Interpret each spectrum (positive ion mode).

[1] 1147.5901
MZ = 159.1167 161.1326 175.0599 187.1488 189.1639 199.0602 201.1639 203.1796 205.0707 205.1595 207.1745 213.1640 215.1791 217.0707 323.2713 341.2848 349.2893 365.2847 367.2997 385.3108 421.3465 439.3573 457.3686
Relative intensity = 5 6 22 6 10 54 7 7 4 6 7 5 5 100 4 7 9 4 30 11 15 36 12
ann = [C12H15+] [C12H17+] [C7H11O5+] [C14H19+] [C14H21+] [C9H11O5+] [C15H21+] [C15H23+] [C8H13O6+] [C14H21O+] [C14H23O+] [C16H21+] [C16H23+] [C9H13O6+] - [C24H37O+] [C26H37+] [C26H37O+] [C26H39O+] [C26H41O2+] [C30H45O+] [C30H47O2+] [C30H49O3+]
Call: Likely formula C56H90O24 ([M+H]+, ion C56H91O24+). RT 6.8 min.

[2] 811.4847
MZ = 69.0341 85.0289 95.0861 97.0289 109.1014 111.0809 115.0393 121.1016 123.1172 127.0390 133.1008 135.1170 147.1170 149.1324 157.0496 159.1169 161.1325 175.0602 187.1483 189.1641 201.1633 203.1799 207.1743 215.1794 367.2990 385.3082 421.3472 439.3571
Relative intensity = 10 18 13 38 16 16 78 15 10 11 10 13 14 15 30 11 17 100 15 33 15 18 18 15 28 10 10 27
ann = [C4H5O+] [C4H5O2+] [C7H11+] [C5H5O2+] [C8H13+] [C7H11O+] [C5H7O3+] [C9H13+] [C9H15+] [C6H7O3+] [C10H13+] [C10H15+] [C11H15+] [C11H17+] [C7H9O4+] [C12H15+] [C12H17+] [C7H11O5+] [C14H19+] [C14H21+] [C15H21+] [C15H23+] [C14H23O+] [C16H23+] [C26H39O+] - [C30H45O+] [C30H47O2+]
Call: Likely formula C43H70O14 ([M+H]+, ion C43H71O14+). RT 6.7 min.

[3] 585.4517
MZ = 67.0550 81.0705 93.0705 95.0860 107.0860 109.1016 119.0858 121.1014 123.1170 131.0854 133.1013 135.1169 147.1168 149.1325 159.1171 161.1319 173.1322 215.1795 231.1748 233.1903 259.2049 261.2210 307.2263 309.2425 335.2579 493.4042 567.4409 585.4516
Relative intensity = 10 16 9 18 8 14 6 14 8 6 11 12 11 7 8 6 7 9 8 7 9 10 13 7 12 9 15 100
ann = [C5H7+] [C6H9+] [C7H9+] [C7H11+] [C8H11+] [C8H13+] [C9H11+] [C9H13+] [C9H15+] [C10H11+] [C10H13+] [C10H15+] [C11H15+] [C11H17+] [C12H15+] [C12H17+] [C13H17+] [C16H23+] [C16H23O+] [C16H25O+] - [C18H29O+] [C19H31O3+] [C19H33O3+] [C21H35O3+] [C34H53O2+] [C37H59O4+] [C37H61O5+ (precursor)]
Call: Tentative composition C37H61O5+. RT 7.1 min.

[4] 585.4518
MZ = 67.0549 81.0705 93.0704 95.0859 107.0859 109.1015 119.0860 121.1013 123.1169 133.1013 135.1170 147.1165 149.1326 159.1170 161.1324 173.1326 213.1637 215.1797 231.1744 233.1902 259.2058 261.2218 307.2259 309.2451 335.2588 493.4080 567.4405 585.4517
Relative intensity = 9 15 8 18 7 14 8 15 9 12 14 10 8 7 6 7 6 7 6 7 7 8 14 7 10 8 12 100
ann = [C5H7+] [C6H9+] [C7H9+] [C7H11+] [C8H11+] [C8H13+] [C9H11+] [C9H13+] [C9H15+] [C10H13+] [C10H15+] [C11H15+] [C11H17+] [C12H15+] [C12H17+] [C13H17+] [C16H21+] [C16H23+] [C16H23O+] [C16H25O+] [C18H27O+] [C18H29O+] - - [C21H35O3+] - [C37H59O4+] [C37H61O5+ (precursor)]
Call: Tentative composition C37H61O5+. RT 6.8 min.

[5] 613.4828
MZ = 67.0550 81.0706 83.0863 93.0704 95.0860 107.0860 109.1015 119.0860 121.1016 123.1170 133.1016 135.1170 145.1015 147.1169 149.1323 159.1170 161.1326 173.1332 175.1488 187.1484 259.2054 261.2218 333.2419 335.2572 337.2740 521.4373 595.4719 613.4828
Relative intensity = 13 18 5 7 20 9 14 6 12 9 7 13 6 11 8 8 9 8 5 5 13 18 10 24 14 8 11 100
ann = [C5H7+] [C6H9+] [C6H11+] [C7H9+] [C7H11+] [C8H11+] [C8H13+] [C9H11+] [C9H13+] [C9H15+] [C10H13+] [C10H15+] [C11H13+] [C11H15+] [C11H17+] [C12H15+] [C12H17+] [C13H17+] [C13H19+] [C14H19+] [C18H27O+] [C18H29O+] [C21H33O3+] - [C21H37O3+] [C36H57O2+] [C39H63O4+] [C39H65O5+ (precursor)]
Call: The ion is C39H65O5+. Class: Glycerolipids. RT 6.7 min.

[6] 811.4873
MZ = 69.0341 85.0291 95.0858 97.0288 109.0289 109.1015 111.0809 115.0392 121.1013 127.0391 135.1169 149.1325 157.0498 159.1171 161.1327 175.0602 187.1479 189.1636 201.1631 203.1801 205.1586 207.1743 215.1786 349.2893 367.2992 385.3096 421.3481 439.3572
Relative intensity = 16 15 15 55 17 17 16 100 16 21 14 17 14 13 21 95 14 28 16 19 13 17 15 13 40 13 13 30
ann = [C4H5O+] [C4H5O2+] [C7H11+] [C5H5O2+] [C6H5O2+] [C8H13+] [C7H11O+] [C5H7O3+] [C9H13+] [C6H7O3+] [C10H15+] [C11H17+] [C7H9O4+] [C12H15+] [C12H17+] [C7H11O5+] [C14H19+] [C14H21+] [C15H21+] [C15H23+] [C14H21O+] [C14H23O+] - [C26H37+] [C26H39O+] [C26H41O2+] [C30H45O+] [C30H47O2+]
Call: Likely formula C43H70O14 ([M+H]+, ion C43H71O14+). RT 6.8 min.

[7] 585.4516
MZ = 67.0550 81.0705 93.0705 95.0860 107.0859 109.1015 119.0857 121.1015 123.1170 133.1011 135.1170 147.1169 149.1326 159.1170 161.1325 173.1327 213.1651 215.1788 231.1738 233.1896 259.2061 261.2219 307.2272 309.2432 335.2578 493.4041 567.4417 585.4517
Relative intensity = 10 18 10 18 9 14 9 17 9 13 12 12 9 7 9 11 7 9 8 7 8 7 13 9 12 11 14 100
ann = [C5H7+] [C6H9+] [C7H9+] [C7H11+] [C8H11+] [C8H13+] [C9H11+] [C9H13+] [C9H15+] [C10H13+] [C10H15+] [C11H15+] [C11H17+] [C12H15+] [C12H17+] [C13H17+] - [C16H23+] [C16H23O+] [C16H25O+] [C18H27O+] [C18H29O+] [C19H31O3+] [C19H33O3+] [C21H35O3+] [C34H53O2+] [C37H59O4+] [C37H61O5+ (precursor)]
Call: Tentative composition C37H61O5+. RT 7.0 min.

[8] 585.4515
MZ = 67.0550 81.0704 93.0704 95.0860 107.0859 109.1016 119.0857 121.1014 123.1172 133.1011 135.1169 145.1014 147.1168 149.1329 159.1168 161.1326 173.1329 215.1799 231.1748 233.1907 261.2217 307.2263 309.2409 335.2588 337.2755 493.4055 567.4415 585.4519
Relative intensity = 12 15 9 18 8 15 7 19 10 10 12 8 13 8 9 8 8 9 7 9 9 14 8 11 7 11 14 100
ann = [C5H7+] [C6H9+] [C7H9+] [C7H11+] [C8H11+] [C8H13+] [C9H11+] [C9H13+] [C9H15+] [C10H13+] [C10H15+] [C11H13+] [C11H15+] [C11H17+] [C12H15+] [C12H17+] [C13H17+] [C16H23+] [C16H23O+] [C16H25O+] [C18H29O+] [C19H31O3+] - [C21H35O3+] - [C34H53O2+] [C37H59O4+] [C37H61O5+ (precursor)]
Call: Tentative composition C37H61O5+. RT 7.1 min.

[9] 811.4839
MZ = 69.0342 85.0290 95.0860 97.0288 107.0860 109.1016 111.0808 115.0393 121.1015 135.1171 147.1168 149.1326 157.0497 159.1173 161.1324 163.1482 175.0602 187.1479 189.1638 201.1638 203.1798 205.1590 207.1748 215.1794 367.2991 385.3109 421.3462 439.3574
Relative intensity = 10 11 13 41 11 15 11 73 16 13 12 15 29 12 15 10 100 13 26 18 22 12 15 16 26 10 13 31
ann = [C4H5O+] [C4H5O2+] [C7H11+] [C5H5O2+] [C8H11+] [C8H13+] [C7H11O+] [C5H7O3+] [C9H13+] [C10H15+] [C11H15+] [C11H17+] [C7H9O4+] [C12H15+] [C12H17+] [C12H19+] [C7H11O5+] [C14H19+] [C14H21+] [C15H21+] [C15H23+] [C14H21O+] [C14H23O+] [C16H23+] [C26H39O+] [C26H41O2+] [C30H45O+] [C30H47O2+]
Call: Likely formula C43H70O14 ([M+H]+, ion C43H71O14+). RT 6.9 min.

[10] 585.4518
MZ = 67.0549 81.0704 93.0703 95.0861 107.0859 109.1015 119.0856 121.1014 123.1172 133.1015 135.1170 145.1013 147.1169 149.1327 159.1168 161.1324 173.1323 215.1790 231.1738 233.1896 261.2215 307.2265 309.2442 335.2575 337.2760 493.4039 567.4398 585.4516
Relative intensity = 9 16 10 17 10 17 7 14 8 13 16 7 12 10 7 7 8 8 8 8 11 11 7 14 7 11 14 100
ann = [C5H7+] [C6H9+] [C7H9+] [C7H11+] [C8H11+] [C8H13+] [C9H11+] [C9H13+] [C9H15+] [C10H13+] [C10H15+] [C11H13+] [C11H15+] [C11H17+] [C12H15+] [C12H17+] [C13H17+] [C16H23+] [C16H23O+] [C16H25O+] [C18H29O+] [C19H31O3+] - [C21H35O3+] - [C34H53O2+] [C37H59O4+] [C37H61O5+ (precursor)]
Call: Tentative composition C37H61O5+. RT 7.0 min.

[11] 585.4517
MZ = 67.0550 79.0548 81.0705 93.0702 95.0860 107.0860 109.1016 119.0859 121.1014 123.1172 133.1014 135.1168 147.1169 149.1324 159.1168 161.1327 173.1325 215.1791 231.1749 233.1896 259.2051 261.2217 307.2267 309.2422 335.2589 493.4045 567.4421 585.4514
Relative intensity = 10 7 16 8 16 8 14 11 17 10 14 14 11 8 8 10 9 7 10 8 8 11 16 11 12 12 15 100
ann = [C5H7+] [C6H7+] [C6H9+] [C7H9+] [C7H11+] [C8H11+] [C8H13+] [C9H11+] [C9H13+] [C9H15+] [C10H13+] [C10H15+] [C11H15+] [C11H17+] [C12H15+] [C12H17+] [C13H17+] [C16H23+] [C16H23O+] [C16H25O+] [C18H27O+] [C18H29O+] [C19H31O3+] [C19H33O3+] [C21H35O3+] [C34H53O2+] [C37H59O4+] [C37H61O5+ (precursor)]
Call: Tentative composition C37H61O5+. RT 6.9 min.

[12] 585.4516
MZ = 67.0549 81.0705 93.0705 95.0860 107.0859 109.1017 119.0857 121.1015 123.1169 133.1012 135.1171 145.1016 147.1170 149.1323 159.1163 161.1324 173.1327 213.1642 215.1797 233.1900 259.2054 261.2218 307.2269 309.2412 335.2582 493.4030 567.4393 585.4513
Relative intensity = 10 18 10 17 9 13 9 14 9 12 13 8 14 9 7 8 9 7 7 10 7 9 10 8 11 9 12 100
ann = [C5H7+] [C6H9+] [C7H9+] [C7H11+] [C8H11+] [C8H13+] [C9H11+] [C9H13+] [C9H15+] [C10H13+] [C10H15+] [C11H13+] [C11H15+] [C11H17+] [C12H15+] [C12H17+] [C13H17+] [C16H21+] [C16H23+] [C16H25O+] [C18H27O+] [C18H29O+] [C19H31O3+] - [C21H35O3+] [C34H53O2+] - [C37H61O5+ (precursor)]
Call: Tentative composition C37H61O5+. RT 7.1 min.

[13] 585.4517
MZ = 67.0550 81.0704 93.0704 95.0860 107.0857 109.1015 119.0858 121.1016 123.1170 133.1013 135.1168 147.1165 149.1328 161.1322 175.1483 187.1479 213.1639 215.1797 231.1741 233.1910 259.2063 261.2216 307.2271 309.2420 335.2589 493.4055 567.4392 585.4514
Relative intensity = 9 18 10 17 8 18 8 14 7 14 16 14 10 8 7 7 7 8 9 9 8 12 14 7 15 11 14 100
ann = [C5H7+] [C6H9+] [C7H9+] [C7H11+] [C8H11+] [C8H13+] [C9H11+] [C9H13+] [C9H15+] [C10H13+] [C10H15+] [C11H15+] [C11H17+] [C12H17+] [C13H19+] [C14H19+] [C16H21+] [C16H23+] [C16H23O+] [C16H25O+] [C18H27O+] [C18H29O+] [C19H31O3+] [C19H33O3+] [C21H35O3+] [C34H53O2+] - [C37H61O5+ (precursor)]
Call: Tentative composition C37H61O5+. RT 6.8 min.

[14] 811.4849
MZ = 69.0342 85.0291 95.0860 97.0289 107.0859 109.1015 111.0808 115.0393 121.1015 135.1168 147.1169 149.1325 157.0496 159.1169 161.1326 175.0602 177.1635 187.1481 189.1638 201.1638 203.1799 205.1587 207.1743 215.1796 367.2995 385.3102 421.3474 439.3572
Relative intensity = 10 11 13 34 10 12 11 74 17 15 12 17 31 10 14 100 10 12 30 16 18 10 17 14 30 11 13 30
ann = [C4H5O+] [C4H5O2+] [C7H11+] [C5H5O2+] [C8H11+] [C8H13+] [C7H11O+] [C5H7O3+] [C9H13+] [C10H15+] [C11H15+] [C11H17+] [C7H9O4+] [C12H15+] [C12H17+] [C7H11O5+] [C13H21+] [C14H19+] [C14H21+] [C15H21+] [C15H23+] [C14H21O+] [C14H23O+] [C16H23+] [C26H39O+] [C26H41O2+] [C30H45O+] [C30H47O2+]
Call: Likely formula C43H70O14 ([M+H]+, ion C43H71O14+). RT 6.9 min.

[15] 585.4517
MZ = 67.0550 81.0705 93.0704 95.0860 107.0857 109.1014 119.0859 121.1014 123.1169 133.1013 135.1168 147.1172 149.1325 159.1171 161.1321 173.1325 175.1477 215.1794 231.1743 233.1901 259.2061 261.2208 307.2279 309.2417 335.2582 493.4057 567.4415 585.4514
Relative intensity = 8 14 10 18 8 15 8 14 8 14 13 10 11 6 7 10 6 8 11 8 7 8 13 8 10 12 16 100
ann = [C5H7+] [C6H9+] [C7H9+] [C7H11+] [C8H11+] [C8H13+] [C9H11+] [C9H13+] [C9H15+] [C10H13+] [C10H15+] [C11H15+] [C11H17+] [C12H15+] [C12H17+] [C13H17+] [C13H19+] [C16H23+] [C16H23O+] [C16H25O+] [C18H27O+] [C18H29O+] [C19H31O3+] [C19H33O3+] [C21H35O3+] [C34H53O2+] [C37H59O4+] [C37H61O5+ (precursor)]
Call: Tentative composition C37H61O5+. RT 7.0 min.

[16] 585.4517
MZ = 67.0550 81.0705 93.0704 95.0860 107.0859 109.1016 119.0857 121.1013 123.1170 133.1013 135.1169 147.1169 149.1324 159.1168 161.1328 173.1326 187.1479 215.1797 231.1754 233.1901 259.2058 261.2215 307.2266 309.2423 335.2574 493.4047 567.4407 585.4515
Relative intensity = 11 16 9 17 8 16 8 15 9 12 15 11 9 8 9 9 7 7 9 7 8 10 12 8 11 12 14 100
ann = [C5H7+] [C6H9+] [C7H9+] [C7H11+] [C8H11+] [C8H13+] [C9H11+] [C9H13+] [C9H15+] [C10H13+] [C10H15+] [C11H15+] [C11H17+] [C12H15+] [C12H17+] [C13H17+] [C14H19+] [C16H23+] [C16H23O+] [C16H25O+] [C18H27O+] [C18H29O+] [C19H31O3+] [C19H33O3+] [C21H35O3+] [C34H53O2+] [C37H59O4+] [C37H61O5+ (precursor)]
Call: Tentative composition C37H61O5+. RT 7.0 min.

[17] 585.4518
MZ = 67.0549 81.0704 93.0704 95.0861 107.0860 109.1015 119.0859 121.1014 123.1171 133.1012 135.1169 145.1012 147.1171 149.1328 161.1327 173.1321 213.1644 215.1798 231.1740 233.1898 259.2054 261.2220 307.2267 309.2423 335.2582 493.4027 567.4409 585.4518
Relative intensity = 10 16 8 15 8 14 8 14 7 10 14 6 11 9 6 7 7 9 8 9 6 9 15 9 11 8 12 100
ann = [C5H7+] [C6H9+] [C7H9+] [C7H11+] [C8H11+] [C8H13+] [C9H11+] [C9H13+] [C9H15+] [C10H13+] [C10H15+] [C11H13+] [C11H15+] [C11H17+] [C12H17+] [C13H17+] [C16H21+] [C16H23+] [C16H23O+] [C16H25O+] [C18H27O+] [C18H29O+] [C19H31O3+] [C19H33O3+] [C21H35O3+] - [C37H59O4+] [C37H61O5+ (precursor)]
Call: Tentative composition C37H61O5+. RT 6.8 min.

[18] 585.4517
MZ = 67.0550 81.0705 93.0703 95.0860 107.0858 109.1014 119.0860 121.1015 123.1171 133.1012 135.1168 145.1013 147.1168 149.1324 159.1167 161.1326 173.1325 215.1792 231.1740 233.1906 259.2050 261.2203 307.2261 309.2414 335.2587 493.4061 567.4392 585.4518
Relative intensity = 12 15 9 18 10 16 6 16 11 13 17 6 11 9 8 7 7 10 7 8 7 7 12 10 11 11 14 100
ann = [C5H7+] [C6H9+] [C7H9+] [C7H11+] [C8H11+] [C8H13+] [C9H11+] [C9H13+] [C9H15+] [C10H13+] [C10H15+] [C11H13+] [C11H15+] [C11H17+] [C12H15+] [C12H17+] [C13H17+] [C16H23+] [C16H23O+] [C16H25O+] [C18H27O+] - [C19H31O3+] - [C21H35O3+] - - [C37H61O5+ (precursor)]
Call: Tentative composition C37H61O5+. RT 7.0 min.

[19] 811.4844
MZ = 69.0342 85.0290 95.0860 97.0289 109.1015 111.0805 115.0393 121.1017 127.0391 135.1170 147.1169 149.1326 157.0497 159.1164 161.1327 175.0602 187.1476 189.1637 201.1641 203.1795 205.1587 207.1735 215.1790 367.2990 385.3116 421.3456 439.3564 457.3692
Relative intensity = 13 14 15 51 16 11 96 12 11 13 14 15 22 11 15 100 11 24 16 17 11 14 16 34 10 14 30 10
ann = [C4H5O+] [C4H5O2+] [C7H11+] [C5H5O2+] [C8H13+] [C7H11O+] [C5H7O3+] [C9H13+] [C6H7O3+] [C10H15+] [C11H15+] [C11H17+] [C7H9O4+] [C12H15+] [C12H17+] [C7H11O5+] [C14H19+] [C14H21+] [C15H21+] [C15H23+] [C14H21O+] - [C16H23+] [C26H39O+] - [C30H45O+] [C30H47O2+] [C30H49O3+]
Call: Likely formula C43H70O14 ([M+H]+, ion C43H71O14+). RT 6.9 min.

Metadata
Sample origin: Asplenium musifolium
MS platform: Orbitrap Fusion
Sample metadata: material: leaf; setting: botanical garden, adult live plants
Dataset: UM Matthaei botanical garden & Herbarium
Tags: Plant peptides
Accession: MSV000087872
